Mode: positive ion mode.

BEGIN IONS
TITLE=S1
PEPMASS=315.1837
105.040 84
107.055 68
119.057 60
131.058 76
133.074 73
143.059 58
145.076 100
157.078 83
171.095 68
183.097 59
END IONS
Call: Small ions: 145.076 C9H9N2+. No confident formula. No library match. tR 2.9 min.

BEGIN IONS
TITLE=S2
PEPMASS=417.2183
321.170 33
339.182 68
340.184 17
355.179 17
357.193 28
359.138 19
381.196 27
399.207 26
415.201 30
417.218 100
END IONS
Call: Neutral losses: H2O to 399.207, 2 H2O to 381.196. No confident formula. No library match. tR 3.1 min.

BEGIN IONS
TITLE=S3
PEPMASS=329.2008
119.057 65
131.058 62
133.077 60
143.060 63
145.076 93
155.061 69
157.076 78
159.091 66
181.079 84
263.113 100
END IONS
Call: Small ions: 159.091 C10H11N2+, 157.076 C10H9N2+, 155.061 C10H7N2+, 145.076 C9H9N2+, 143.060 C9H7N2+. Often a marker: 159.091 (tryptophan immonium); isomers are possible. No confident formula. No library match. tR 4.2 min.

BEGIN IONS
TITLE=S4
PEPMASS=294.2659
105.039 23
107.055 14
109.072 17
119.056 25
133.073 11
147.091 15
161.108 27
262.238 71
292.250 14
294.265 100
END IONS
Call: No confident formula. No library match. tR 3.1 min.

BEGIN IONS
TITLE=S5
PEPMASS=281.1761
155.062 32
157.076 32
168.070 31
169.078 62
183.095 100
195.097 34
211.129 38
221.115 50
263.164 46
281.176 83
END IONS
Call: Small ions: 157.076 C10H9N2+. No confident formula. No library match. tR 4.1 min.

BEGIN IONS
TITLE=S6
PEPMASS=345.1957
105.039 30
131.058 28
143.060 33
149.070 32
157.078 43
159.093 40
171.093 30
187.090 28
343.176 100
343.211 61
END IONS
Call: Small ions: 143.060 C9H7N2+. No confident formula. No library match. tR 3.4 min.

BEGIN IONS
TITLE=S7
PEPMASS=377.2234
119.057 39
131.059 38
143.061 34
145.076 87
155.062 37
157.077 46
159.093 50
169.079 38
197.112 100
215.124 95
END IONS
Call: Small ions: 145.076 C9H9N2+, 143.061 C9H7N2+. No confident formula. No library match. tR 1.6 min.

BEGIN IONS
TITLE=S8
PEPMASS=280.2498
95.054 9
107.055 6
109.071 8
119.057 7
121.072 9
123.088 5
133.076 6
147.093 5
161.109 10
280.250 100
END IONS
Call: No confident formula. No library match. tR 0.7 min.

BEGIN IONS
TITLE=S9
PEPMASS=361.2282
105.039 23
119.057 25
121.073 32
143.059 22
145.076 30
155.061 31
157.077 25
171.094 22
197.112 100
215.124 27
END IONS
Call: Small ions: 155.061 C10H7N2+, 145.076 C9H9N2+. No confident formula. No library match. tR 4.3 min.

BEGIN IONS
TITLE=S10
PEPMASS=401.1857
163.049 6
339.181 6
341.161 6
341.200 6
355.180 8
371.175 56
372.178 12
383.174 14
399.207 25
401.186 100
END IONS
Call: Neutral losses: H2O to 383.174, CH2O to 371.175, CH2O2 to 355.180. No confident formula. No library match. tR 3.3 min.

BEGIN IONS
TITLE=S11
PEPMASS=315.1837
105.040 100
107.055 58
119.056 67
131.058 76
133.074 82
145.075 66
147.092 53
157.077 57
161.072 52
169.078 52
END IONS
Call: Small ions: 147.092 C9H11N2+. No confident formula. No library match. tR 3.7 min.

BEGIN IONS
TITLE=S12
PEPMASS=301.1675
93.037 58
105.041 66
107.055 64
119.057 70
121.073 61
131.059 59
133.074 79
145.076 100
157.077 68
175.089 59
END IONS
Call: Small ions: 145.076 C9H9N2+. No confident formula. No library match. tR 1.6 min.

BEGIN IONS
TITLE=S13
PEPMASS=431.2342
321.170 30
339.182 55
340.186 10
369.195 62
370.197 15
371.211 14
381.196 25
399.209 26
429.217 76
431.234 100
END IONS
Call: Neutral losses: C2H4O2 to 371.211. No confident formula. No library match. tR 4.0 min.

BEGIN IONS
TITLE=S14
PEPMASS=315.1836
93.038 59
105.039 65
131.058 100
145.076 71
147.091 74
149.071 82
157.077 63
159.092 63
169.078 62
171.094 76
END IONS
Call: Small ions: 159.092 C10H11N2+, 147.091 C9H11N2+, 145.076 C9H9N2+. Often a marker: 159.092 (tryptophan immonium); isomers are possible. No confident formula. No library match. tR 1.3 min.

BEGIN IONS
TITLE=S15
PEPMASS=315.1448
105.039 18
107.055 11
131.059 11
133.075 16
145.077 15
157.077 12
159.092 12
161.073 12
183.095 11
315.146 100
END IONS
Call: No confident formula. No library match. tR 1.0 min.

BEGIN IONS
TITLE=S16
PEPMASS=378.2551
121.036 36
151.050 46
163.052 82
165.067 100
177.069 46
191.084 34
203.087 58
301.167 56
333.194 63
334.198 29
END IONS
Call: Small ions: 151.050 C7H7N2O2+. No confident formula. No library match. tR 3.3 min.

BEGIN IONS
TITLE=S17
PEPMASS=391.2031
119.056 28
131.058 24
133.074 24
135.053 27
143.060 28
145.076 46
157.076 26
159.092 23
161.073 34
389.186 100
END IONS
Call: Small ions: 157.076 C10H9N2+, 145.076 C9H9N2+, 143.060 C9H7N2+. No confident formula. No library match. tR 4.2 min.

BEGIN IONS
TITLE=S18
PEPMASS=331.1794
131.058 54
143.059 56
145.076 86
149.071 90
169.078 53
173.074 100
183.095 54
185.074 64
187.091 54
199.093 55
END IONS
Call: Small ions: 145.076 C9H9N2+. No confident formula. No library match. tR 2.9 min.

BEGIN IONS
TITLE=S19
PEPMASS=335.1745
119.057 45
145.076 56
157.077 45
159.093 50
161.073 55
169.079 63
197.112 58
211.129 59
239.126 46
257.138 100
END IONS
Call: Small ions: 145.076 C9H9N2+. No confident formula. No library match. tR 3.3 min.

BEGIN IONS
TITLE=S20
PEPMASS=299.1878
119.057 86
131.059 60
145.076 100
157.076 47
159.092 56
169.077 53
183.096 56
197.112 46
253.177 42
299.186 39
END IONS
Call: Small ions: 159.092 C10H11N2+, 157.076 C10H9N2+, 145.076 C9H9N2+. Often a marker: 159.092 (tryptophan immonium); isomers are possible. No confident formula. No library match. tR 2.8 min.

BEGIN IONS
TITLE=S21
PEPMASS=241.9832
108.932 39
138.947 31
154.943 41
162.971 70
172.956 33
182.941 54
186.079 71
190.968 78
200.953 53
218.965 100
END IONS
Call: Likely inorganic or metal-containing ion. tR 0.2 min.

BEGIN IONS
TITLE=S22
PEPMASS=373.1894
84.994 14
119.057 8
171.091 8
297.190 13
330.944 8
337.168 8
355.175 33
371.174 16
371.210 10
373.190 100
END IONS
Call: Neutral losses: 2 H2O to 337.168. No confident formula. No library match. tR 2.0 min.

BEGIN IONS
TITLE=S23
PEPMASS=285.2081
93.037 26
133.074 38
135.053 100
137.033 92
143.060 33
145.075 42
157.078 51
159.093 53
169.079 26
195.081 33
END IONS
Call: Small ions: 143.060 C9H7N2+. No confident formula. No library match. tR 3.7 min.

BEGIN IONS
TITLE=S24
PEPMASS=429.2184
143.060 16 C9H7N2+
319.157 20 C21H21NO2+•
337.167 74 C21H23NO3+•
338.172 25
351.184 49 C22H25NO3+•
371.139 33 C23H19N2O3+ loss of C4H10
379.180 24 C26H23N2O+ loss of CH6O2
397.190 90 C26H25N2O2+ loss of CH4O
411.206 48 C27H27N2O2+ loss of H2O
429.216 100 C27H29N2O3+ (precursor)
END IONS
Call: Ion formula probably C27H29N2O3+. tR 3.6 min.

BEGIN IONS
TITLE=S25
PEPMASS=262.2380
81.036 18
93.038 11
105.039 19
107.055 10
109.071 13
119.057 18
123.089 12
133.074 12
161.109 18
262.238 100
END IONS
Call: No confident formula. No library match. tR 3.3 min.

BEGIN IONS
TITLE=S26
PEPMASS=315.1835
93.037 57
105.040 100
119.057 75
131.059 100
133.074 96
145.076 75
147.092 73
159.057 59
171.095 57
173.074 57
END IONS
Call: Small ions: 147.092 C9H11N2+, 145.076 C9H9N2+. No confident formula. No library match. tR 0.7 min.

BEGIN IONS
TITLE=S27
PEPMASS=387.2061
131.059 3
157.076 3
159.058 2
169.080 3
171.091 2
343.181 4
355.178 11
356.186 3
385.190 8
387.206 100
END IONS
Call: Neutral losses: CH4O to 355.178. Small ions: 171.091 C11H11N2+, 157.076 C10H9N2+. No confident formula. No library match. tR 4.3 min.

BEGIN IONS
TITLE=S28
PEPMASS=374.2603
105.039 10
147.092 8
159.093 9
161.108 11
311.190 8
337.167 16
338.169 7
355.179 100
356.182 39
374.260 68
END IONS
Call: Small ions: 161.108 C10H13N2+, 147.092 C9H11N2+. No confident formula. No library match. tR 0.6 min.

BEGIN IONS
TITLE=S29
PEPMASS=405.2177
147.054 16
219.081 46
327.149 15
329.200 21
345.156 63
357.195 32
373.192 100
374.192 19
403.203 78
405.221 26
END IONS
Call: Ion formula probably C25H29N2O3+. This ion alone may not settle the call. tR 2.7 min.

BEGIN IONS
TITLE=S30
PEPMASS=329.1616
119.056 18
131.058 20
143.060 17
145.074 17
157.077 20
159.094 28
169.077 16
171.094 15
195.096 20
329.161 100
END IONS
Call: No confident formula. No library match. tR 3.6 min.

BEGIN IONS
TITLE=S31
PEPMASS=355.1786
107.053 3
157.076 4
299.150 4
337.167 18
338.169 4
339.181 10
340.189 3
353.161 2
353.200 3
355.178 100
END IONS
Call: Neutral losses: H2O to 337.167. Small ions: 157.076 C10H9N2+. No confident formula. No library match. tR 1.6 min.

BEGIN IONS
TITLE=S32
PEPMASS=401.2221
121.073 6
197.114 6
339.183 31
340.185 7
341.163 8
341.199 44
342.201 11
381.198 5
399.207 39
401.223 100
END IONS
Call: Neutral losses: C2H4O2 to 341.199. No confident formula. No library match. tR 4.3 min.

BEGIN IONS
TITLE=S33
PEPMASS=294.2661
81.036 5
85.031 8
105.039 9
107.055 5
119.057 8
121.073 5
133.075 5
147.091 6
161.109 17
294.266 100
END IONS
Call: No confident formula. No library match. tR 2.2 min.

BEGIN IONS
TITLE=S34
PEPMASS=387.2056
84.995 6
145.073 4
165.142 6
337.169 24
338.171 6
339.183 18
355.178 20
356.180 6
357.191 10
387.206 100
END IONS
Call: Neutral losses: CH4O to 355.178. No confident formula. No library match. tR 2.1 min.

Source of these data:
Source: Lobophytum sp.
Instrument: maXis
Study design: Extracts of soft corals of the genus Lobophytum collected at Sabang Island were profiled by LC-MS/MS for diterpenes (cembranoids) and analysed by molecular networking.
Sample metadata: material: soft coral extract
Data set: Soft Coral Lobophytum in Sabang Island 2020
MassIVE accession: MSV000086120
